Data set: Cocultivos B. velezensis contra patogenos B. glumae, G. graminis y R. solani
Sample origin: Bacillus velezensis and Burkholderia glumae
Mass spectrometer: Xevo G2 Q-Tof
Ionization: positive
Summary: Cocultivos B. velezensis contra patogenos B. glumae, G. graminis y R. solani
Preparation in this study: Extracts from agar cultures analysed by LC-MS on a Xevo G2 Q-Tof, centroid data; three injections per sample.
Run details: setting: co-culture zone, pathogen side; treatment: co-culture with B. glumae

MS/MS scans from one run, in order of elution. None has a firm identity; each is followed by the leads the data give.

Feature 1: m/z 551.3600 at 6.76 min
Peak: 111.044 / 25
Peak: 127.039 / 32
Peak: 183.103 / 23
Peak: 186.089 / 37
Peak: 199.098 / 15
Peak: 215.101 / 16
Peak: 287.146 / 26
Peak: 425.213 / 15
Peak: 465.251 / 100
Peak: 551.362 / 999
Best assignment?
No confident match or formula.

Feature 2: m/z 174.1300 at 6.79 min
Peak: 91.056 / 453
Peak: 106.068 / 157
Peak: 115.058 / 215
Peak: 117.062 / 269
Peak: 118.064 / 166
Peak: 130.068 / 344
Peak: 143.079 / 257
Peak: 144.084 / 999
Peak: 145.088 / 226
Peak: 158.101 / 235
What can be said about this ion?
Tentative composition C12H16N+. A better scan would help confirm this. Some main peaks are unassigned, so the spectrum may be mixed.

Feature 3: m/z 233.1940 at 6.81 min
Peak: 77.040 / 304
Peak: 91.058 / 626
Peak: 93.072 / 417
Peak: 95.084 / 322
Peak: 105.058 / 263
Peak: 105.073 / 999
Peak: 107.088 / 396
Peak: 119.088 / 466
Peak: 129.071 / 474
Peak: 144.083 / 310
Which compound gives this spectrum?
Unassigned.

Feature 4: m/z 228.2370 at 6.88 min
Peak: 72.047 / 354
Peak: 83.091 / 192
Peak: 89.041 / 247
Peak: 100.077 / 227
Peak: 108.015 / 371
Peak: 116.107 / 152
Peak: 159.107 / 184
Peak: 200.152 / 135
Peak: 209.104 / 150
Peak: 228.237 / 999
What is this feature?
No confident match or formula.

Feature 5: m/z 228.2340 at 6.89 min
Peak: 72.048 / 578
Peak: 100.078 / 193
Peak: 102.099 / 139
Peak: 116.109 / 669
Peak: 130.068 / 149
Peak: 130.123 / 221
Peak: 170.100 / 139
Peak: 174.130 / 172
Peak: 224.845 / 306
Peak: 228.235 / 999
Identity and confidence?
Tentative composition C14H30NO+. Some main peaks are unassigned, so the spectrum may be mixed.

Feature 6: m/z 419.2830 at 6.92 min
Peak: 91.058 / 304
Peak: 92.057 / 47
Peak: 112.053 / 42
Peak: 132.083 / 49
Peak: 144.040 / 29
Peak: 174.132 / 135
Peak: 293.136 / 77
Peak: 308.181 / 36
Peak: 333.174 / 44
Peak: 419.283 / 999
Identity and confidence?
Tentative composition C25H39O5+. A better scan would help confirm this.

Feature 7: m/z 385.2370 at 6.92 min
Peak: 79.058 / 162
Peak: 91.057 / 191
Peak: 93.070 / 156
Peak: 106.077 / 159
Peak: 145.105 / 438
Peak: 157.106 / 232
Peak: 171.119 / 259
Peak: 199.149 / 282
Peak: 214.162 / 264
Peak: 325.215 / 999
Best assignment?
Tentative composition C22H34NaO4+.

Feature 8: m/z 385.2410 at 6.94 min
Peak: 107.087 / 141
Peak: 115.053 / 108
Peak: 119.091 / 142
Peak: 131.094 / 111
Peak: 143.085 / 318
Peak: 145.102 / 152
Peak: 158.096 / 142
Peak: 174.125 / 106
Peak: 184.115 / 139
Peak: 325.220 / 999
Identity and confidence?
Tentative composition C24H33O4+.

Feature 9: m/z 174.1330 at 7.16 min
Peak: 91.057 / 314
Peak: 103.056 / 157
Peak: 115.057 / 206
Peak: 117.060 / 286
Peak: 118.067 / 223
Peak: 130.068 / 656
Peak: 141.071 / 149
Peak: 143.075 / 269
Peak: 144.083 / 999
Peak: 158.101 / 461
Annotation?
Unassigned.

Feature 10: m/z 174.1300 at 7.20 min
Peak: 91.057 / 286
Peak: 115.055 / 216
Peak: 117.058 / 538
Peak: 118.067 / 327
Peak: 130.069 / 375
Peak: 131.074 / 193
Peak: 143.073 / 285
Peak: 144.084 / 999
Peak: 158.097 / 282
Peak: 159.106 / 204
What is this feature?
Precursor loses C4H8 to 118.067, C3H9N to 115.055. Fragments with one fitting formula: 158.097 C11H12N+, 115.055 C9H7+.

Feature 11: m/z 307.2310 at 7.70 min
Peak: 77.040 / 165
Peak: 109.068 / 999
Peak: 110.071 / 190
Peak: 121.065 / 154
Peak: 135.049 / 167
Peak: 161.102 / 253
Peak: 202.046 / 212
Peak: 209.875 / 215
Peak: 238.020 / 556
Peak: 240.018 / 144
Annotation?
Fragments with one fitting formula: 77.040 C6H5+.

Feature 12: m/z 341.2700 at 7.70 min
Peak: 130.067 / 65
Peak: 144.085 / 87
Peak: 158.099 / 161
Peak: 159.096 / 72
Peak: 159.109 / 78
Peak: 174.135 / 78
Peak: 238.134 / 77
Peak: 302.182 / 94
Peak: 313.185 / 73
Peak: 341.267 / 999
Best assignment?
Fragments with one fitting formula: 130.067 C9H8N+. Possible markers: 130.067 (indole methylene).

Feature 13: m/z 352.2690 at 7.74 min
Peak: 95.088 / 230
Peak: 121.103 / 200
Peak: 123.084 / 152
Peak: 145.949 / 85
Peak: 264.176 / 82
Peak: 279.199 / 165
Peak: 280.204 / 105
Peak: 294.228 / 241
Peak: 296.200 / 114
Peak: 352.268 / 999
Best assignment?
No confident match or formula.

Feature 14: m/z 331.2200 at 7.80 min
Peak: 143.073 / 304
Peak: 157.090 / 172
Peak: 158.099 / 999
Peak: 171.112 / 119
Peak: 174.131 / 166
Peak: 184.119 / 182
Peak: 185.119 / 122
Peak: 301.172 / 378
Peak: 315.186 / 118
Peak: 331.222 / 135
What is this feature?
Tentative composition C23H27N2+. Some main peaks are unassigned, so the spectrum may be mixed.

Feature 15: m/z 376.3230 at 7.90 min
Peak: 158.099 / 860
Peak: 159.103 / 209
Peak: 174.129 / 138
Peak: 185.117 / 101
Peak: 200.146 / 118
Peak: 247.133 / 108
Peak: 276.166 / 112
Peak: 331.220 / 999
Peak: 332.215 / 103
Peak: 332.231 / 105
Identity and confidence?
Fragments with one fitting formula: 174.129 C12H16N+.
